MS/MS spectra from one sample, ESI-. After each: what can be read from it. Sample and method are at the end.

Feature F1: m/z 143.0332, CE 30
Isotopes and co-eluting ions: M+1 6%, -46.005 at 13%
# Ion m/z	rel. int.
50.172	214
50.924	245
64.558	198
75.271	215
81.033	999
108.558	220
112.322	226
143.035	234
The ion is C6H7O4-. May be an in-source fragment. Much of the strong signal is not assigned to this ion. Elutes at 106 s.

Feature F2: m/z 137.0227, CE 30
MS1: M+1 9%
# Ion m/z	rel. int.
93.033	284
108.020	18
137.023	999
Ion formula probably C7H5O3-. This scan alone may not settle the call. Confidence 0.71. Elutes at 86 s.
Peak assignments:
137.023 precursor
93.033 C6H5O-

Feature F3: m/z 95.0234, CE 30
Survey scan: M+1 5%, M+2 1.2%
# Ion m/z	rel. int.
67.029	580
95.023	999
C4H3N2O-; most likely C4H4N2O as [M-H]-. No structure assigned. This scan alone may not settle the call. Confidence 0.93. Elutes at 92 s.
Peak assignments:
95.023 precursor
67.029 C3H3N2-
Structure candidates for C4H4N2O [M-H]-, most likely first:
0.12 1H-imidazole-5-carbaldehyde, O=Cc1cnc[nH]1
0.06 2-Hydroxypyrazine, O=c1cncc[nH]1
0.82 not listed

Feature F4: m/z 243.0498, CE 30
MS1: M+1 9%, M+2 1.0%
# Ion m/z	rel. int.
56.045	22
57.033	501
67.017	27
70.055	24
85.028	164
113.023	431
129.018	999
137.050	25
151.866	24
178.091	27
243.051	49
Ion formula probably C10H11O7-. Confidence 0.68. Elutes at 123 s.
Peak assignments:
243.051 precursor
129.018 C5H5O4-
113.023 C5H5O3-
85.028 C4H5O2-
57.033 C3H5O-

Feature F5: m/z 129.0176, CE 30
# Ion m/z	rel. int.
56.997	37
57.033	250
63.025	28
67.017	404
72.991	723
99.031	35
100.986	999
Ion formula probably C5H5O4-. Confidence 0.72. The spectrum may be mixed. Elutes at 85 s.
Peak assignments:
100.986 C3HO4-
72.991 C2HO3-
67.017 C4H3O-
57.033 C3H5O-

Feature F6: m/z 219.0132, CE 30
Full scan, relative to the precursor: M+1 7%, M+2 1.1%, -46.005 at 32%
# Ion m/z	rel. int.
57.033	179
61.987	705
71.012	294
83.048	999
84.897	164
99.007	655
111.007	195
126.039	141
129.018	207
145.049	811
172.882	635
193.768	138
The ion is C7H7O8-. This scan alone may not settle the call. Much of the strong signal is not assigned to this ion. Elutes at 127 s.

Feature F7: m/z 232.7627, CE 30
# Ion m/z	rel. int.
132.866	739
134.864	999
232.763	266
Likely inorganic or metal-containing ion. Confidence 0.80. Elutes at 116 s.

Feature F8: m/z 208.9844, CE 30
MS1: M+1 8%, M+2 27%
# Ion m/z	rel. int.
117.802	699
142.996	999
[M+Cl]- of C6H6O6; best candidate, uncertain: Dehydroascorbic acid, O=C1OC(C(O)CO)C(=O)C1=O. This ion alone may not settle the call. Confidence 0.65. Elutes at 99 s.
Peak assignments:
142.996 C5H3O5-

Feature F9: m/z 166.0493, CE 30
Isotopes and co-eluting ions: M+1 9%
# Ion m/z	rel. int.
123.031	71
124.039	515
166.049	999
C8H8NO3-; most likely C8H9NO3 as [M-H]-. No structure assigned. Confidence 0.77. Elutes at 92 s.
Peak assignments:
166.049 precursor
124.039 C6H6NO2-

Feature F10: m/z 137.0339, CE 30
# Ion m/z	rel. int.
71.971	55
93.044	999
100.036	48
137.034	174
Ion formula probably C6H5N2O2-. Confidence 0.52. The spectrum may be mixed. Elutes at 116 s.
Peak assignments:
137.034 precursor
93.044 C5H5N2-
Structure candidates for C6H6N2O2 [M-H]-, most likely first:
0.33 Urocanic acid, O=C(O)C=Cc1cnc[nH]1
0.67 not listed

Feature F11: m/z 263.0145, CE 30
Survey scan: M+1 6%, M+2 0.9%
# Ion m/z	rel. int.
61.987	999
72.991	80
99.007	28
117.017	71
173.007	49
Ranked ion formulas (unconfirmed): C7H7N2O9- (score 0.63, explains 100%); C8H11N2O4S2- (score 0.21, explains 100%). Under C7H7N2O9-: assigned ions: 173.007 C6H5O6-, 117.017 C4H5O4-, 72.991 C2HO3-. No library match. Elutes at 91 s.

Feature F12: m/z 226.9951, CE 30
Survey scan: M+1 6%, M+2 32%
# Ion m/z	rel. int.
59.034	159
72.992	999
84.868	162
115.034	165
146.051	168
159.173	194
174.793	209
Fragments with one fitting formula: 72.992 C2HO3-. Ranked ion formulas (unconfirmed): C6H8ClO7- (score 0.27, explains 28%); C5H8O8P- (score 0.12, explains 28%). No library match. Elutes at 95 s.

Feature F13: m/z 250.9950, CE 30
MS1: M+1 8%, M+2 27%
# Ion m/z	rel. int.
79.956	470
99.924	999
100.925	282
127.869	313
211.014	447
Likely inorganic or metal-containing ion. Confidence 0.65. Elutes at 84 s.

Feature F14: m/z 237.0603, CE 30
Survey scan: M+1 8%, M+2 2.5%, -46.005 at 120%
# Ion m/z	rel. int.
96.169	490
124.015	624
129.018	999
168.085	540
Ion formula probably C8H13O8-. Confidence 0.52. Elutes at 122 s.
Peak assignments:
129.018 C5H5O4-

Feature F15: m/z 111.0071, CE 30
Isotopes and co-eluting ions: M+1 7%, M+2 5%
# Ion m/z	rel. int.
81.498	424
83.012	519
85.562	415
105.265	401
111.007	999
The ion is C5H3O3-. This scan alone may not settle the call. Elutes at 97 s.

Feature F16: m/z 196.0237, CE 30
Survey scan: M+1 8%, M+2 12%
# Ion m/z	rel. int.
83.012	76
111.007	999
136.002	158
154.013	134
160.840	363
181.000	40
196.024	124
Ion formula probably C8H6NO5-. Confidence 0.71. Elutes at 119 s.
Peak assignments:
196.024 precursor
154.013 C6H4NO4-
111.007 C5H3O3-
83.012 C4H3O2-

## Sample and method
Species: Homo sapiens
Instrument: Thermo Q Exactive Plus Orbitrap
Method: HILIC, negative mode
Material: jejunum lumen supernatant
Time: time point 5
Sample metadata: factor: Time point 5
Data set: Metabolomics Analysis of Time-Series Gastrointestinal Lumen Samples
